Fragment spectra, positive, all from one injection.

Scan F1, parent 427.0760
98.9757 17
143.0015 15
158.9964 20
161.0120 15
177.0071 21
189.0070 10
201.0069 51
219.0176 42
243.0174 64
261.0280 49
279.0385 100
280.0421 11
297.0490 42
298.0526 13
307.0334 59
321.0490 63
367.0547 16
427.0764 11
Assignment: Mass differences fit C2H4O2 to 367.0547. Retention time: 22 s.

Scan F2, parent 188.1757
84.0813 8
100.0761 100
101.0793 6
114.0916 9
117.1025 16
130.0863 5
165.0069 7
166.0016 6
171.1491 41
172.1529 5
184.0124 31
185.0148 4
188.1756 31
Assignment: Tentatively N1-Acetylspermidine, CC(=O)NCCCNCCCCN or a related isomer (C9H21N3O, [M+H]+). Retention time: 21 s.
Peak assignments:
m/z 84.0813 C5H10N+
m/z 100.0761 C5H10NO+
m/z 114.0916 C6H12NO+
m/z 117.1025 C5H13N2O+
m/z 171.1491 C9H19N2O+
m/z 188.1756 C9H22N3O+ (precursor)
Ranked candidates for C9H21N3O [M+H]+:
N1-Acetylspermidine, CC(=O)NCCCNCCCCN 0.19
none of these 0.81

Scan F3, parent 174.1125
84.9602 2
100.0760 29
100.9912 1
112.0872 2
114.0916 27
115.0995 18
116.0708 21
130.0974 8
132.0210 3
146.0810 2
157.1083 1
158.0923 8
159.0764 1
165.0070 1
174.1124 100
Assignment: Ion C8H16NO3+, likely [M+H]+ of C8H15NO3; structure open. Retention time: 20 s.
Peak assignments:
m/z 100.0760 C5H10NO+
m/z 114.0916 C6H12NO+
m/z 116.0708 C5H10NO2+
m/z 146.0810 C6H12NO3+
m/z 174.1124 C8H16NO3+ (precursor)
Ranked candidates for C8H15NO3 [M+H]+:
CC(=O)CC(C)NC(C)C(=O)O 0.13
none of these 0.87

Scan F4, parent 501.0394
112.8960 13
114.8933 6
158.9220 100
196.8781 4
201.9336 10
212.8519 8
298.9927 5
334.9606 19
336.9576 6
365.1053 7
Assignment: Reads as inorganic or metal-containing ion. Retention time: 20 s.

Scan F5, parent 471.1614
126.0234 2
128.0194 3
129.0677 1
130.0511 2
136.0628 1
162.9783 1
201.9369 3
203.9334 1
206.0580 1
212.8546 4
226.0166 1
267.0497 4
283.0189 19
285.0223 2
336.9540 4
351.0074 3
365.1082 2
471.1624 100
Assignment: Tentative composition C20H32KO10+. Another ion of the same compound would help confirm this. Retention time: 18 s.

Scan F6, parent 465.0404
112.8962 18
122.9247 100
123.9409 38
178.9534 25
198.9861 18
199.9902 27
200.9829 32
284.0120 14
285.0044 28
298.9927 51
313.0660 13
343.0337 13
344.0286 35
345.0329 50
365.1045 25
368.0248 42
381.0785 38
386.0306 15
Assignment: Reads as inorganic or metal-containing ion. This scan alone may not settle the call. Retention time: 22 s.

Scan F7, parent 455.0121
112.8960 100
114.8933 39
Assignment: Reads as inorganic or metal-containing ion. Retention time: 21 s.

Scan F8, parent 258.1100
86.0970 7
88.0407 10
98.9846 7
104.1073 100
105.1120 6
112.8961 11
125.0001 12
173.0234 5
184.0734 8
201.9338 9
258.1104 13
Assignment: Ion formula C8H21NO6P+; adduct and structure open. This scan alone may not settle the call. Retention time: 19 s.
Peak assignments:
m/z 86.0970 C5H12N+
m/z 98.9846 H4O4P+
m/z 104.1073 C5H14NO+
m/z 125.0001 C2H6O4P+
m/z 184.0734 C5H15NO4P+
m/z 258.1104 C8H21NO6P+ (precursor)

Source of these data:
Sample origin: Homo sapiens
Instrument: Q Exactive
Preparation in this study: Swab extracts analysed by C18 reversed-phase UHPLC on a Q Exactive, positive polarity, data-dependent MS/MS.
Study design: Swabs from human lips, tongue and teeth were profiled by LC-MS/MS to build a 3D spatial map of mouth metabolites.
Material: mouth swab
Method: C18 RP-UHPLC, Q Exactive, positive mode
Title: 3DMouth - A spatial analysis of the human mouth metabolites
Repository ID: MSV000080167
